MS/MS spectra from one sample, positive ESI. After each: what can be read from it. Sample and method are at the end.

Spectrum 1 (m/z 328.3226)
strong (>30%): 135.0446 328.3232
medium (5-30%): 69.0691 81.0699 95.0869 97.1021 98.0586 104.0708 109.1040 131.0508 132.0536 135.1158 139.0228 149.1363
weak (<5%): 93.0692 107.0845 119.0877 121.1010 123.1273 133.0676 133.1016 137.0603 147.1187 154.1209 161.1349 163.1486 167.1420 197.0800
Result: Ion formula probably C20H42NO2+. It comes off at 343 s.

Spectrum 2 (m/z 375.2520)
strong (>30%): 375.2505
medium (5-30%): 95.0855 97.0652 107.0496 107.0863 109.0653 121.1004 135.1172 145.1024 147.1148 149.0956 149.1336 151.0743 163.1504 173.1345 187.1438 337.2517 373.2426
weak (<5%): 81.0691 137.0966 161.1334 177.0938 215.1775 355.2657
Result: Ion formula probably C21H36NaO4+. This ion alone may not settle the call. Estimated probability 0.75. It comes off at 350 s.
Fragment ions: 375.2505: C21H36NaO4+ (precursor) | 173.1345: C13H17+ | 161.1334: C12H17+ | 149.1336: C11H17+ | 145.1024: C11H13+ | 137.0966: C9H13O+ | 135.1172: C10H15+ | 109.0653: C7H9O+ | 107.0863: C8H11+ | 107.0496: C7H7O+ | 97.0652: C6H9O+ | 95.0855: C7H11+

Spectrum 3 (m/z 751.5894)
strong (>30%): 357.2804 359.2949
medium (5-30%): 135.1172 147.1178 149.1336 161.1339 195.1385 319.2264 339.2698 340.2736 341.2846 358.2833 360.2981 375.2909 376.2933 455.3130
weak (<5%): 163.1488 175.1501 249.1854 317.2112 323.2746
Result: [M+H]+ of C48H78O6; a weak lead is CC(CCC(=O)O)C1CCC2C3CCC4CC(OC(=O)CCC(C)C5CCC6C7CCC8CC(O)CCC8(C)C7CC(O)C56C)CCC4(C)C3CCC12C or something close to it. Likely class: Steroids and steroid derivatives. Estimated probability 0.51. It comes off at 355 s.
Ranked candidates for C48H78O6 [M+H]+: CC(CCC(=O)O)C1CCC2C3CCC4CC(OC(=O)CCC(C)C5CCC6C7CC(O)C8CC(O)CCC8(C)C7CCC56C)CCC4(C)C3CCC12C 0.12 | CC(CCC(=O)OC1CCC2(C)C(CCC3C2CC(O)C2(C)C(C(C)CCC(=O)O)CCC32)C1)C1CCC2C3CCC4CC(O)CCC4(C)C3CCC12C 0.09 | CC(CCC(=O)O)C1CCC2C3CCC4CC(OC(=O)CCC(C)C5CCC6C7CCC8CC(O)CCC8(C)C7CC(O)C56C)CCC4(C)C3CCC12C 0.08 | CC(CCC(=O)OC1CCC2(C)C(C1)CC(O)C1C2CCC2(C)C(C(C)CCC(=O)O)CCC12)C1CCC2C3CCC4CC(O)CCC4(C)C3CCC12C (in silico) 0.06 | CC(CCC(=O)O)C1CCC2C3CCC4CC(OC(=O)CCC(C)C5CCC6C7C(O)CC8CC(O)CCC8(C)C7CCC56C)CCC4(C)C3CCC12C 0.05 | not listed 0.60
Fragment ions: 455.3130: C29H43O4+ | 375.2909: C24H39O3+ | 359.2949: C24H39O2+ | 357.2804: C24H37O2+ | 341.2846: C24H37O+ | 339.2698: C24H35O+ | 323.2746: C24H35+ | 319.2264: C20H31O3+ | 317.2112: C20H29O3+ | 249.1854: C16H25O2+ | 195.1385: C12H19O2+ | 175.1501: C13H19+ | 163.1488: C12H19+ | 161.1339: C12H17+ | 149.1336: C11H17+ | 147.1178: C11H15+ | 135.1172: C10H15+

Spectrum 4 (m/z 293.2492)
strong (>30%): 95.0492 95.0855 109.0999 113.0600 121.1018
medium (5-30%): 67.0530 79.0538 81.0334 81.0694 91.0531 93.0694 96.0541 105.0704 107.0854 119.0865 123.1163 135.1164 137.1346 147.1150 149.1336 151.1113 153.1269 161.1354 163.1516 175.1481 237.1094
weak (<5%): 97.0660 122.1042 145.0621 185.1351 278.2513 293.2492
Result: Likely formula C19H32O2 ([M+H]+, ion C19H33O2+). Estimated probability 0.72. It comes off at 356 s.
Fragment ions: 293.2492: C19H33O2+ (precursor) | 175.1481: C13H19+ | 153.1269: C10H17O+ | 151.1113: C10H15O+ | 149.1336: C11H17+ | 135.1164: C10H15+ | 123.1163: C9H15+ | 121.1018: C9H13+ | 119.0865: C9H11+ | 113.0600: C6H9O2+ | 109.0999: C8H13+ | 107.0854: C8H11+ | 105.0704: C8H9+ | 97.0660: C6H9O+ | 95.0855: C7H11+ | 95.0492: C6H7O+ | 93.0694: C7H9+ | 91.0531: C7H7+ | 81.0694: C6H9+ | 81.0334: C5H5O+ | 79.0538: C6H7+ | 67.0530: C5H7+

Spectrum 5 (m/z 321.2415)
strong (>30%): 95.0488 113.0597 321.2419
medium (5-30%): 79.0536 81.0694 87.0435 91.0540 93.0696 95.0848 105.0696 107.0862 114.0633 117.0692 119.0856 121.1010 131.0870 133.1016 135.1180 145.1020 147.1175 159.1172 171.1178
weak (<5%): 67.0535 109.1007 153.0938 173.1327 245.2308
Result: Tentatively 10-Oxooctadecanoic acid, CCCCCCCCC(=O)CCCCCCCCC(=O)O (C18H34O3, [M+Na]+). Likely class: Fatty Acyls. This ion alone may not settle the call. Estimated probability 0.59. It comes off at 367 s.
Fragment ions: 321.2419: C18H34NaO3+ (precursor) | 173.1327: C13H17+ | 159.1172: C12H15+ | 147.1175: C11H15+ | 145.1020: C11H13+ | 135.1180: C10H15+ | 133.1016: C10H13+ | 131.0870: C10H11+ | 121.1010: C9H13+ | 119.0856: C9H11+ | 113.0597: C6H9O2+ | 107.0862: C8H11+ | 105.0696: C8H9+ | 95.0488: C6H7O+ | 93.0696: C7H9+ | 91.0540: C7H7+ | 87.0435: C4H7O2+ | 81.0694: C6H9+

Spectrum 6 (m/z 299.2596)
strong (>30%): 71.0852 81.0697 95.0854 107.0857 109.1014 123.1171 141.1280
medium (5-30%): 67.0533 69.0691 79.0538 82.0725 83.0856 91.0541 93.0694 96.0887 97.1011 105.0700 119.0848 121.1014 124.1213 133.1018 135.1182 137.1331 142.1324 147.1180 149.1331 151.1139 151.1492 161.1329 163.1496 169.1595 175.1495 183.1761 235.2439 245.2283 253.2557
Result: Tentatively 10-Oxooctadecanoic acid, CCCCCCCCC(=O)CCCCCCCCC(=O)O (C18H34O3, [M+H]+). Likely class: Fatty Acyls. Estimated probability 0.65. It comes off at 367 s.
Ranked candidates for C18H34O3 [M+H]+: 10-Oxooctadecanoic acid, CCCCCCCCC(=O)CCCCCCCCC(=O)O 0.65 | not listed 0.35
Fragment ions: 253.2557: C17H33O+ | 245.2283: C18H29+ | 235.2439: C17H31+ | 183.1761: C12H23O+ | 169.1595: C11H21O+ | 163.1496: C12H19+ | 161.1329: C12H17+ | 151.1492: C11H19+ | 149.1331: C11H17+ | 147.1180: C11H15+ | 141.1280: C9H17O+ | 137.1331: C10H17+ | 135.1182: C10H15+ | 133.1018: C10H13+ | 123.1171: C9H15+ | 121.1014: C9H13+ | 119.0848: C9H11+ | 109.1014: C8H13+ | 107.0857: C8H11+ | 105.0700: C8H9+ | 97.1011: C7H13+ | 95.0854: C7H11+ | 93.0694: C7H9+ | 91.0541: C7H7+ | 83.0856: C6H11+ | 81.0697: C6H9+ | 79.0538: C6H7+ | 71.0852: C5H11+ | 69.0691: C5H9+ | 67.0533: C5H7+

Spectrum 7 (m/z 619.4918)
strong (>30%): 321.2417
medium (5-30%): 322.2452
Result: Ion formula probably C36H68NaO6+. Estimated probability 0.82. It comes off at 369 s.

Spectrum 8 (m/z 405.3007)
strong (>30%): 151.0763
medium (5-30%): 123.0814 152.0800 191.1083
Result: [M+H]+ of C25H40O4; probably 11'-Carboxy-gamma-chromanol, Cc1c(O)cc2c(c1C)OC(C)(CCCC(C)CCCC(C)CCC(=O)O)CC2 or a near isomer. Likely class: Prenol lipids. Estimated probability 0.70. It comes off at 378 s.
Ranked candidates for C25H40O4 [M+H]+: 11'-Carboxy-gamma-chromanol, Cc1c(O)cc2c(c1C)OC(C)(CCCC(C)CCCC(C)CCC(=O)O)CC2 0.70 | not listed 0.30
Fragment ions: 191.1083: C12H15O2+ | 151.0763: C9H11O2+ | 123.0814: C8H11O+

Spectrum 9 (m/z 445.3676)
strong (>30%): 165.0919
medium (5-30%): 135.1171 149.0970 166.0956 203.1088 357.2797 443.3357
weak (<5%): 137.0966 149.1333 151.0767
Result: Likely formula C29H48O3 ([M+H]+, ion C29H49O3+). Likely class: Prenol lipids. Estimated probability 0.74. It comes off at 386 s.
Ranked candidates for C29H48O3 [M+H]+: Cc1c(C)c2c(c(C)c1O)CC(=O)C(C)(CCCC(C)CCCC(C)CCCC(C)C)O2 0.06 | Cc1c(C)c2c(c(C)c1O)CCC(C)(CCCC(C)CCCC(C)CCCC(C)C=O)O2 (in silico) 0.03 | Cc1c(C)c2c(c(C)c1O)CCC(C)(C(=O)CCC(C)CCCC(C)CCCC(C)C)O2 (in silico) 0.03 | not listed 0.88
Fragment ions: 357.2797: C24H37O2+ | 203.1088: C13H15O2+ | 165.0919: C10H13O2+ | 151.0767: C9H11O2+ | 149.1333: C11H17+ | 149.0970: C10H13O+ | 137.0966: C9H13O+ | 135.1171: C10H15+

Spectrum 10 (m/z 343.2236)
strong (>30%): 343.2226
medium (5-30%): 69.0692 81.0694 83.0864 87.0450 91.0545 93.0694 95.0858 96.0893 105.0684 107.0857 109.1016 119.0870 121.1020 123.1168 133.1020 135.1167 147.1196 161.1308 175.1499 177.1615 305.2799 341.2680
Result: Low-mass fragments fit 133.1020 C10H13+, 121.1020 C9H13+, 87.0450 C4H7O2+, 83.0864 C6H11+, 69.0692 C5H9+. Tentative formulas, best first: C17H31N2O5+ (77% of fragment height). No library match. It comes off at 387 s.

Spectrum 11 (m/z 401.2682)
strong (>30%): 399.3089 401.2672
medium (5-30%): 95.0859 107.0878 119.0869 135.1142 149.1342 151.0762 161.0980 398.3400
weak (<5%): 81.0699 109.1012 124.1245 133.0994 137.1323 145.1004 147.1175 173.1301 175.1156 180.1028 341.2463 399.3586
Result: Ion formula probably C23H38NaO4+. This ion alone may not settle the call. It comes off at 389 s.

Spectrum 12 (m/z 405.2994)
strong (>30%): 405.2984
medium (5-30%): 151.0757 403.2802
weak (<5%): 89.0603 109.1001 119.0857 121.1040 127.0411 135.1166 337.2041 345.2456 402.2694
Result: Low-mass fragments fit 89.0603 C4H9O2+. Commonly read as 89.0603 (polyethylene glycol unit), though other structures fit. Tentative formulas, best first: C20H41N2O6+ (77% of fragment height). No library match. It comes off at 399 s.

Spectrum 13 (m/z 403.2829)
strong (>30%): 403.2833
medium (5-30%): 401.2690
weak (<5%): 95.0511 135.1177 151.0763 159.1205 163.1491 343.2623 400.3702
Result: Ion formula probably C23H40NaO4+. This scan alone may not settle the call. It comes off at 400 s.

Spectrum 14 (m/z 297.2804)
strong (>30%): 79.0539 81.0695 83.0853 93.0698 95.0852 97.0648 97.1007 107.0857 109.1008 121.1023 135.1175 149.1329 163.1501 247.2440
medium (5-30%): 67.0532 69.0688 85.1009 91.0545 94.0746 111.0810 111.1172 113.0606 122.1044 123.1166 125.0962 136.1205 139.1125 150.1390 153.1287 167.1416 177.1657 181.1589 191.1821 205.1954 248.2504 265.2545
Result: Likely formula C19H36O2 ([M+H]+, ion C19H37O2+). Likely class: Fatty Acyls. Estimated probability 0.83. It comes off at 402 s.
Fragment ions: 265.2545: C18H33O+ | 247.2440: C18H31+ | 181.1589: C12H21O+ | 163.1501: C12H19+ | 153.1287: C10H17O+ | 149.1329: C11H17+ | 139.1125: C9H15O+ | 135.1175: C10H15+ | 125.0962: C8H13O+ | 123.1166: C9H15+ | 121.1023: C9H13+ | 113.0606: C6H9O2+ | 111.1172: C8H15+ | 111.0810: C7H11O+ | 109.1008: C8H13+ | 107.0857: C8H11+ | 97.1007: C7H13+ | 97.0648: C6H9O+ | 95.0852: C7H11+ | 93.0698: C7H9+ | 91.0545: C7H7+ | 85.1009: C6H13+ | 83.0853: C6H11+ | 81.0695: C6H9+ | 79.0539: C6H7+ | 69.0688: C5H9+ | 67.0532: C5H7+

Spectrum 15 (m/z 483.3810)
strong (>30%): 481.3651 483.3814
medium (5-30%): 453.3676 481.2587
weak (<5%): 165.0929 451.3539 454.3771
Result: Ion formula probably C30H52NaO3+. This scan alone may not settle the call. It comes off at 403 s.

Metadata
Source: Homo sapiens
Mass spectrometer: maXis
Material: homogenized human fecal material
Method: positive polarity, maXis Q-TOF
Title: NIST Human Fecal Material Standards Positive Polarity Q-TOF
